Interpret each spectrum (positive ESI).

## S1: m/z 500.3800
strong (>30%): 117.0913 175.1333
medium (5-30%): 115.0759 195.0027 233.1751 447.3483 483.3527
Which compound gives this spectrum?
[M+NH4]+ of C24H50O9, probably PPG (8), CC(O)COC(C)COC(C)COC(C)COC(C)COC(C)COC(C)COC(C)CO. Class: Organooxygen compounds. Confidence 0.76. RT = 611 s.
Structure candidates for C24H50O9 [M+NH4]+, most likely first: PPG (8), CC(O)COC(C)COC(C)COC(C)COC(C)COC(C)COC(C)COC(C)CO: 0.76; OCCCOCCCOCCCOCCCOCCCOCCCOCCCOCCCO: 0.05; CC(O)COC(C)COC(C)COC(C)COCC(C)OCC(C)OCC(C)OCC(C)O: 0.04; none of these: 0.15

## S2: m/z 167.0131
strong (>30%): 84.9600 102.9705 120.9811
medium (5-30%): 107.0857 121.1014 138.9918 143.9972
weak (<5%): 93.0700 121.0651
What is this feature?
Likely inorganic or metal-containing ion. Confidence 0.80. RT = 616 s

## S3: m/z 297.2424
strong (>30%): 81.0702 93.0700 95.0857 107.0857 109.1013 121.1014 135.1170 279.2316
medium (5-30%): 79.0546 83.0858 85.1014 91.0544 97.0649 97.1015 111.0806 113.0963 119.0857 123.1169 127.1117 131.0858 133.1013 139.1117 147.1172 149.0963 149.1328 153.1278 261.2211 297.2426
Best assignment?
A weak lead: FA 18:2;O, C18H32O3, [M+H]+. Confidence 0.53. RT = 645 s

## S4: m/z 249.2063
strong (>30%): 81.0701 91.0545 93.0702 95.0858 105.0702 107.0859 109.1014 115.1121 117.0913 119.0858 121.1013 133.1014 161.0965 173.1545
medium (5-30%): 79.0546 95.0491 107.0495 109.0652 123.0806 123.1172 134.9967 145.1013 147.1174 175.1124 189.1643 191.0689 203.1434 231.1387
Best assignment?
Ion formula probably C13H29O4+. This spectrum alone may not be enough to confirm it. Confidence 0.64. RT = 635 s

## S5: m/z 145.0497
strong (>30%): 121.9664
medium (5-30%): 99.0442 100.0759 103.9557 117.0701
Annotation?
The ion is C6H9O4+. A better scan would help confirm this. Some main peaks are unassigned, so the spectrum may be mixed. RT = 624 s

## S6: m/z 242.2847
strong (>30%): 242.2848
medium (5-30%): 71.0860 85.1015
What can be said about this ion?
The ion is C16H36N+. Confidence 1.00. RT = 640 s

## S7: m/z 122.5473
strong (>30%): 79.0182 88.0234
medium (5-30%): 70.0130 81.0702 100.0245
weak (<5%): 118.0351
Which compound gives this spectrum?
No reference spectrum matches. Formula: undetermined. RT = 624 s

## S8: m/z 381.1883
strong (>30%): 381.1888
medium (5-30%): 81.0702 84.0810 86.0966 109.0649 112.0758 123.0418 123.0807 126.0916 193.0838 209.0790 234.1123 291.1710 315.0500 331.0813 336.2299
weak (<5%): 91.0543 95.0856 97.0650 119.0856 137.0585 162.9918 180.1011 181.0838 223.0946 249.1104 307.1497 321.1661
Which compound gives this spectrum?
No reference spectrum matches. Formula: undetermined. Mass differences fit C2H4O2 to 321.1661. Low-mass fragments fit 126.0916 C7H12NO+, 123.0807 C8H11O+, 119.0856 C9H11+, 112.0758 C6H10NO+, 109.0649 C7H9O+, 86.0966 C5H12N+, 84.0810 C5H10N+, 81.0702 C6H9+. Possible markers: 86.0966 (leucine or isoleucine immonium), 84.0810 (lysine or pipecolate immonium). RT = 614 s

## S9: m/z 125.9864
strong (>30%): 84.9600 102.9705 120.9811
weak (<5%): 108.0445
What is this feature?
Likely calcium adduct ion: CaC3H4NO2+. Confidence 0.65. RT = 620 s

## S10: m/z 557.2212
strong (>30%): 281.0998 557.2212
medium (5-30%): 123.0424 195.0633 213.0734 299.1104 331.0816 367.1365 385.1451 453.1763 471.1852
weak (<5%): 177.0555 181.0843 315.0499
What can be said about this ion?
[M+Na]+ of C24H38O13, probably CC(O)CC(=O)OC(C)CC(=O)OC(C)CC(=O)OC(C)CC(=O)OC(C)CC(=O)OC(C)CC(=O)O. Class: Carboxylic acids and derivatives. Confidence 0.78. RT = 610 s.
Structure candidates for C24H38O13 [M+Na]+, most likely first: CC(O)CC(=O)OC(C)CC(=O)OC(C)CC(=O)OC(C)CC(=O)OC(C)CC(=O)OC(C)CC(=O)O: 0.78; none of these: 0.22

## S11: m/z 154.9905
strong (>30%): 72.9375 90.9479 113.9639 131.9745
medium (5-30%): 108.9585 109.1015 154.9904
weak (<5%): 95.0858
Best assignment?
Likely inorganic or metal-containing ion. Confidence 0.80. RT = 612 s

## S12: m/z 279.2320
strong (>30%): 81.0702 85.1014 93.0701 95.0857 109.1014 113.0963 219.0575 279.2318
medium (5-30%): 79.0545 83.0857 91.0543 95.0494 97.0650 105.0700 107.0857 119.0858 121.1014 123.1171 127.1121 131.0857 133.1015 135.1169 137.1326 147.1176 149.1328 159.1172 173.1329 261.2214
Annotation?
The ion is C18H31O2+. Confidence 1.00. RT = 644 s

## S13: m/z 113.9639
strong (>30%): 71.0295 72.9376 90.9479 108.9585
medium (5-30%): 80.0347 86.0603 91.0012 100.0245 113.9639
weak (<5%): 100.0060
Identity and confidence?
Likely iron adduct ion: FeC2H4NO+. Confidence 0.97. RT = 637 s

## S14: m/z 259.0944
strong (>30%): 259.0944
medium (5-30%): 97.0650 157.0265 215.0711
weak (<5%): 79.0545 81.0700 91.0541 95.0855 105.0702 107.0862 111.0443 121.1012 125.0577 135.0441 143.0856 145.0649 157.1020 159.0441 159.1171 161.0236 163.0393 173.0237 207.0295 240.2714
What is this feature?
Ion formula probably C13H16NaO4+. Confidence 0.71. RT = 616 s

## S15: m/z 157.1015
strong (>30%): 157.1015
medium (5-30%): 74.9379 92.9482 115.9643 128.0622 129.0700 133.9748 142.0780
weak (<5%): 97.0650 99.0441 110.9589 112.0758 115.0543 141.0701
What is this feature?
Ion formula probably C12H13+. RT = 646 s

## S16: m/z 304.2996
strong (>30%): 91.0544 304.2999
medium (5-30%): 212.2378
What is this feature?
Benzododecinium, CCCCCCCCCCCC[N+](C)(C)Cc1ccccc1 or a close isomer (C21H38N, [M]+). Confidence 0.97. RT = 615 s.
Structure candidates for C21H38N [M]+, most likely first: Benzododecinium, CCCCCCCCCCCC[N+](C)(C)Cc1ccccc1: 0.97; none of these: 0.03

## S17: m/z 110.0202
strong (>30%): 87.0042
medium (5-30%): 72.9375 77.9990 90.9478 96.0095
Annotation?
Likely magnesium adduct ion: MgC2H4N3O+. Confidence 0.92. RT = 643 s

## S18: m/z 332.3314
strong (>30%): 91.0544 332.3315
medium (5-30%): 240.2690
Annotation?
[M]+ of C23H42N; a weak lead is Benzyl-dimethyl-tetradecylammonium, CCCCCCCCCCCCCC[N+](C)(C)Cc1ccccc1 or something close to it. Confidence 0.63. RT = 650 s.
Structure candidates, most likely first: Benzyl-dimethyl-tetradecylammonium, CCCCCCCCCCCCCC[N+](C)(C)Cc1ccccc1 as [M]+: 0.63; N-benzylhexadecan-1-amine, CCCCCCCCCCCCCCCCNCc1ccccc1 as [M+H]+: 0.04; Piptamine(antibiotic), CCCCCCCCCCCCCCCN(C)Cc1ccccc1 as [M+H]+: 0.04; none of these: 0.29

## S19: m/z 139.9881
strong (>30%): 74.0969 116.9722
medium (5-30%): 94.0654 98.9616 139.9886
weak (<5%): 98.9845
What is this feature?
Likely inorganic or metal-containing ion. Confidence 0.80. RT = 632 s

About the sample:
Mass spectrometer: Q Exactive
Method: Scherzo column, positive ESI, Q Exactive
Run type: blank
Data set: Tomato Endophyte Positive Mode
MassIVE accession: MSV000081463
